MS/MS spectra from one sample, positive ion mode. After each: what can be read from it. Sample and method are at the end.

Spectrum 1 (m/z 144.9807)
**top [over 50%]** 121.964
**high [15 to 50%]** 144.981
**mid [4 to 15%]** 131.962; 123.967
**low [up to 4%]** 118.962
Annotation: Reads as inorganic or metal-containing ion. Elutes at 586 s.

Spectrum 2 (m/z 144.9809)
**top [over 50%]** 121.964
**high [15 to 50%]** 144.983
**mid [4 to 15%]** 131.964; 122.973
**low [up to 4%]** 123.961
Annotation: Reads as inorganic or metal-containing ion. Elutes at 589 s.

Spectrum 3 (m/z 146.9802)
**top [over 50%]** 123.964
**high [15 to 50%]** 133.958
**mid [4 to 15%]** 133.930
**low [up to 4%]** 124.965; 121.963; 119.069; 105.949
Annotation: Reads as inorganic or metal-containing ion. Elutes at 616 s.

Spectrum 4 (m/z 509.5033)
**top [over 50%]** 509.504 [C32H65N2O2+ (precursor)]; 282.282; 254.249 [C16H32NO+]
**high [15 to 50%]** 299.299; 283.288; 253.269; 226.216 [C14H28NO+]
**mid [4 to 15%]** 491.504; 337.974; 334.134; 312.173; 310.301; 300.274; 281.293 [C18H37N2+]; 271.273 [C16H35N2O+]; 255.249; 179.146; 135.076
Annotation: Ion formula probably C32H65N2O2+. A better scan would help confirm this. Elutes at 582 s.
Chance of each structure for C32H64N2O2 [M+H]+: N-[2-(tetradecanoylamino)ethyl]hexadecanamide, CCCCCCCCCCCCCCCC(=O)NCCNC(=O)CCCCCCCCCCCCC (0.11); N-[4-(tetradecanoylamino)butyl]tetradecanamide, CCCCCCCCCCCCCC(=O)NCCCCNC(=O)CCCCCCCCCCCCC (0.03); not listed (0.86)

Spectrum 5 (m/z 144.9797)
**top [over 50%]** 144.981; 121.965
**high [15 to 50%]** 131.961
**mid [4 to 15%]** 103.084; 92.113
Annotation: Reads as inorganic or metal-containing ion. Elutes at 581 s.

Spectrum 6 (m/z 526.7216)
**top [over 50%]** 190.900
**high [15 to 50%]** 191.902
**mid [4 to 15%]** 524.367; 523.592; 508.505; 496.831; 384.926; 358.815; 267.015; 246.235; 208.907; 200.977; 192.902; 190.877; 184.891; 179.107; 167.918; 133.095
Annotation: Reads as inorganic or metal-containing ion. Elutes at 558 s.

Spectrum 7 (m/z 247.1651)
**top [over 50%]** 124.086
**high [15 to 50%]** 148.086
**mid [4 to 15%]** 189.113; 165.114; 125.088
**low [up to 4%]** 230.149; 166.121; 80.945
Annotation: Ion formula probably C12H19N6+. A better scan would help confirm this. Elutes at 579 s.

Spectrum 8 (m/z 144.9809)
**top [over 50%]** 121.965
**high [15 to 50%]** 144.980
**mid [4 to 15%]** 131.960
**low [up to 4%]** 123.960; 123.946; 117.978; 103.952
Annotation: Reads as inorganic or metal-containing ion. Elutes at 597 s.

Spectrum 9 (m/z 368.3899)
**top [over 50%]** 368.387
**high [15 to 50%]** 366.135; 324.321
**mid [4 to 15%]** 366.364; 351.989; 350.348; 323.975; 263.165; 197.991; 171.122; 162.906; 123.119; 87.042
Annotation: Ion formula C24H50NO+; adduct and structure open. A better scan would help confirm this. Elutes at 570 s.

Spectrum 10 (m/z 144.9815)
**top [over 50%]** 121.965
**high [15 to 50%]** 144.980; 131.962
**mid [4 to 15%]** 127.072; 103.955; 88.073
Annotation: Reads as inorganic or metal-containing ion. Elutes at 577 s.

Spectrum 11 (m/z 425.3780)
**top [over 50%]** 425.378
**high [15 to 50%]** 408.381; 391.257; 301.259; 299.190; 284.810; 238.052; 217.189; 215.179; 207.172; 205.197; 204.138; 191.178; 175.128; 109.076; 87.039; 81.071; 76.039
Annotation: Ion formula probably C30H49O+. A better scan would help confirm this. Much of the strong signal is not assigned to this ion. Elutes at 542 s.

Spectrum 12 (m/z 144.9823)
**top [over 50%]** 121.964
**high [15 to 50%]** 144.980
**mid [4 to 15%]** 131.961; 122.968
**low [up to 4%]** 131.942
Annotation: Reads as inorganic or metal-containing ion. Elutes at 607 s.

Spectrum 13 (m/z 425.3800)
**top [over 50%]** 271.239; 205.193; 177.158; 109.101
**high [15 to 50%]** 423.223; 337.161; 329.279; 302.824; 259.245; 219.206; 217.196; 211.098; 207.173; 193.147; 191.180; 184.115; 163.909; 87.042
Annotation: By mass alone: 109.101 C8H13+. Elutes at 557 s.

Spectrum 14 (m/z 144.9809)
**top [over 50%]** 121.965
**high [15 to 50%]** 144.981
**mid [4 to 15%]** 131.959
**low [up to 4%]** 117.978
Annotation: Reads as inorganic or metal-containing ion. Elutes at 608 s.

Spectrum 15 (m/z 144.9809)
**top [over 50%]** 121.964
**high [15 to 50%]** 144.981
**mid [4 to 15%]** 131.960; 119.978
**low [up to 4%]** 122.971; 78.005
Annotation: Reads as inorganic or metal-containing ion. Elutes at 606 s.

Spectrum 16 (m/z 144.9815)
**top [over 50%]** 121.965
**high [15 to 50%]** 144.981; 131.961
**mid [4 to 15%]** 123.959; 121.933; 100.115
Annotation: Reads as inorganic or metal-containing ion. Elutes at 584 s.

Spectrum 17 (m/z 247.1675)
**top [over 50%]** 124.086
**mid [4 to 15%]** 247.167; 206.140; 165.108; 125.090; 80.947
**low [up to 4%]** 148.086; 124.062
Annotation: Ion formula C12H19N6+; adduct and structure open. A better scan would help confirm this. Elutes at 571 s.

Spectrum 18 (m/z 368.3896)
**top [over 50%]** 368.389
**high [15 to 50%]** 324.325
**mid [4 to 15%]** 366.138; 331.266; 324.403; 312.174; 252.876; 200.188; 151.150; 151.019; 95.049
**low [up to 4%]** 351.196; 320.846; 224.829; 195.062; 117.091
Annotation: Ion formula C24H50NO+; adduct and structure open. A better scan would help confirm this. Elutes at 569 s.

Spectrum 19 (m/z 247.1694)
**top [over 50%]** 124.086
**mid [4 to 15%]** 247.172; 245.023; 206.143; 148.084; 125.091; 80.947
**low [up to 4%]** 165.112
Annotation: Ion formula probably C16H23O2+. A better scan would help confirm this. Much of the strong signal is not assigned to this ion. Elutes at 564 s.

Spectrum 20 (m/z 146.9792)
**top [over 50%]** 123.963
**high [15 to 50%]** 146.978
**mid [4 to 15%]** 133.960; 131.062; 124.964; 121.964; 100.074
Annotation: Reads as inorganic or metal-containing ion. Elutes at 595 s.

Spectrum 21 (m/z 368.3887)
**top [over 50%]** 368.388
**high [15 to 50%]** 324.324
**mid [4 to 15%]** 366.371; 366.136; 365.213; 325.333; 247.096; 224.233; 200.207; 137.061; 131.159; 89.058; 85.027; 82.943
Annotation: Ion formula C24H50NO+; adduct and structure open. Elutes at 571 s.

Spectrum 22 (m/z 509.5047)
**top [over 50%]** 509.504 [C32H65N2O2+ (precursor)]; 282.279 [C18H36NO+]; 254.246 [C16H32NO+]
**high [15 to 50%]** 310.309 [C20H40NO+]; 299.301; 283.285; 281.293 [C18H37N2+]; 256.264 [C16H34NO+]
**mid [4 to 15%]** 507.296; 506.305; 284.183; 282.991; 271.274 [C16H35N2O+]; 255.254; 253.260; 224.100; 206.112; 140.071 [C7H10NO2+]
Annotation: Ion formula probably C32H65N2O2+. A better scan would help confirm this. Elutes at 580 s.
Chance of each structure for C32H64N2O2 [M+H]+: N-[2-(tetradecanoylamino)ethyl]hexadecanamide, CCCCCCCCCCCCCCCC(=O)NCCNC(=O)CCCCCCCCCCCCC (0.11); N-[4-(tetradecanoylamino)butyl]tetradecanamide, CCCCCCCCCCCCCC(=O)NCCCCNC(=O)CCCCCCCCCCCCC (0.03); not listed (0.86)

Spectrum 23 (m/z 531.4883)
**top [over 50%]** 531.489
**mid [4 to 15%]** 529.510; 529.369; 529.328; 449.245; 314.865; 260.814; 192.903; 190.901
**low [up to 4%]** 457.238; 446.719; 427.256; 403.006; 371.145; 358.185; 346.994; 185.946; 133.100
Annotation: Ion formula probably C32H64N2NaO2+. This ion alone may not settle the call. Elutes at 582 s.

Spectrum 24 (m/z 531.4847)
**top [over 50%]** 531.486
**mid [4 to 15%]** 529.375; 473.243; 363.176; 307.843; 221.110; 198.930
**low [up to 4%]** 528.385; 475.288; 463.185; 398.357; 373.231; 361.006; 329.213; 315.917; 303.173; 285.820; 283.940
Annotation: Ion formula probably C32H64N2NaO2+. This ion alone may not settle the call. Elutes at 581 s.

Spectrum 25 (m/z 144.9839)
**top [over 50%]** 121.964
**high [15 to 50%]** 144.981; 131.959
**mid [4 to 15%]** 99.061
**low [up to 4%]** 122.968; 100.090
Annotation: Ion formula probably C5H2N2NaS+. A better scan would help confirm this. Much of the strong signal is not assigned to this ion. Elutes at 594 s.

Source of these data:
Organism or sample type: Homo sapiens
Mass spectrometer: maXis impact HD
Material: stool (fecal swab)
Method: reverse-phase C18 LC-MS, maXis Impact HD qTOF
Extract: 90% ethanol-water
Title: American Gut Phase 1 - Metabolomics
Repository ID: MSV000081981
